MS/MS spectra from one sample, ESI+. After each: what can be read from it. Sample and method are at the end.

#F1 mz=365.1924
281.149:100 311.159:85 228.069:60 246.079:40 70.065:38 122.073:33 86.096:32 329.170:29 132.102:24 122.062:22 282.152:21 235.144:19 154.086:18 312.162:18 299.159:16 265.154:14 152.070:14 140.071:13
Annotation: Losses from the precursor: 2 H2O to 329.170, 3 H2O to 311.159. Ion C15H29N2O8+, likely [M+H]+ of C15H28N2O8; structure open. This scan alone may not settle the call. RT 45 s.

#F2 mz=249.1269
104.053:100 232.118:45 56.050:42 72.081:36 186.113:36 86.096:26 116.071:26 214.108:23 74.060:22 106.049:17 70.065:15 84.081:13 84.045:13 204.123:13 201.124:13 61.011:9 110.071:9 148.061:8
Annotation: Losses from the precursor: CH4S to 201.124. [M+H]+ of C10H20N2O3S; a weak lead is met-val, CSCCC(N)C(=O)NC(C(=O)O)C(C)C or something close to it. Class: Carboxylic acids and derivatives. RT 49 s.
Structure candidates for C10H20N2O3S [M+H]+, most likely first: met-val, CSCCC(N)C(=O)NC(C(=O)O)C(C)C (0.58); other (0.42)

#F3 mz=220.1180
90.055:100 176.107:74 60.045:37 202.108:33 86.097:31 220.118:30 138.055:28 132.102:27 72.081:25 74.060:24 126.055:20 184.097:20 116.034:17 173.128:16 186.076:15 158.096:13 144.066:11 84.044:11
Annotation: Losses from the precursor: H2O to 202.108, 2 H2O to 184.097, C6H10O4 to 74.060. Likely pantothenic acid, CC(C)(CO)C(O)C(=O)NCCC(=O)O (C9H17NO5, [M+H]+). RT 47 s.
Structure candidates for C9H17NO5 [M+H]+, most likely first: pantothenic acid, CC(C)(CO)C(O)C(=O)NCCC(=O)O (0.81); CC(C)(CO)C(O)C(=O)OCCC(N)=O (0.04); other (0.15)

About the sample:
Source: Mus musculus
Acquired on: Q-Exactive
Preparation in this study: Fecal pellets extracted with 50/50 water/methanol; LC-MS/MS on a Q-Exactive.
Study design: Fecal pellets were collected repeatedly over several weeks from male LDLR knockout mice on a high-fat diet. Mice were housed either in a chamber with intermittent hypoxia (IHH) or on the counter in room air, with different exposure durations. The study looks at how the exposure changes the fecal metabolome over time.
Latitude and longitude as deposited: 32.84 N, 117.26 W
Setting: On counter
Cage: 7
Material: feces
Dose: 6 weeks
Extract: 50/50 water/methanol
Treatment: room air control
Medium: high-fat diet
Genotype: LDLR knockout
Time: collection 8
Dataset: Mouse Fecal Metabolites
Tags: Mouse, Fecal, Feces
